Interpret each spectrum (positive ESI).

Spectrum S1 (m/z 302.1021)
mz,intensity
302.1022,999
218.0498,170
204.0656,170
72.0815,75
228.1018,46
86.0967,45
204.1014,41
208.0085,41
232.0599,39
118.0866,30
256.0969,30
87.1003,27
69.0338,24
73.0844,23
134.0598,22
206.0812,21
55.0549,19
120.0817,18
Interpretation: Ion formula probably C16H16NO5+. Confidence 0.59. Eluted at 188 s.
Assigned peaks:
  55.0549 = C4H7+
  69.0338 = C4H5O+
  72.0815 = C4H10N+
  120.0817 = C8H10N+
  134.0598 = C8H8NO+
  204.0656 = C11H10NO3+ loss of C5H6O2
  204.1014 = C12H14NO2+ loss of C4H2O3
  206.0812 = C11H12NO3+ loss of C5H4O2
  228.1018 = C14H14NO2+ loss of C2H2O3
  256.0969 = C15H14NO3+ loss of CH2O2
  302.1022 = C16H16NO5+ (precursor)

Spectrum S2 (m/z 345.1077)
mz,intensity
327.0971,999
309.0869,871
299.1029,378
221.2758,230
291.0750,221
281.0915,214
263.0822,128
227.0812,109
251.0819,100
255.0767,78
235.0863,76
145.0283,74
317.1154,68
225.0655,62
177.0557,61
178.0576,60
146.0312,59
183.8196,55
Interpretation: Likely formula C17H16N2O6 ([M+H]+, ion C17H17N2O6+). Confidence 0.79. Eluted at 189 s.
Assigned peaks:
  145.0283 = C9H5O2+
  177.0557 = C10H9O3+
  225.0655 = C13H9N2O2+
  227.0812 = C13H11N2O2+
  235.0863 = C15H11N2O+
  251.0819 = C15H11N2O2+ loss of C2H6O4
  255.0767 = C14H11N2O3+ loss of C3H6O3
  263.0822 = C16H11N2O2+ loss of CH6O4
  291.0750 = C14H13NO6+•
  299.1029 = C16H15N2O4+ loss of CH2O2
  309.0869 = C17H13N2O4+ loss of 2 H2O
Possible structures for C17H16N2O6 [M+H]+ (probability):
  O=C(O)c1cc2c([nH]c3ccccc32)c(C(=O)CC(O)C(O)CO)n1 (in silico) 0.11
  O=Cc1cc2c([nH]c3ccccc32)c(C(=O)C(O)C(O)C(O)CO)n1 (in silico) 0.03
  not listed 0.86

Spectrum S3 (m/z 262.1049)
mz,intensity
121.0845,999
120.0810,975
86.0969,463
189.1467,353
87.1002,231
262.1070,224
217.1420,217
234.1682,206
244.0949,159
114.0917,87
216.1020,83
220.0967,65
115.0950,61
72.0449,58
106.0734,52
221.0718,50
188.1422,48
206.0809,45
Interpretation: Likely formula C12H17NO4 ([M+Na]+, ion C12H17NNaO4+). Eluted at 189 s.

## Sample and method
Organisms in the study include: Botrytis cinerea, Bacillus subtilis
MS platform: Q Exactive HF
Study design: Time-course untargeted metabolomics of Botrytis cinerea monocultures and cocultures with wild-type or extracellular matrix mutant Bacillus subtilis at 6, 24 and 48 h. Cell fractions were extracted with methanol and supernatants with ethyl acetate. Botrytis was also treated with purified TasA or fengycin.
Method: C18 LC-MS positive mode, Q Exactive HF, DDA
Project: Botrytis-Bacillus - Interaction
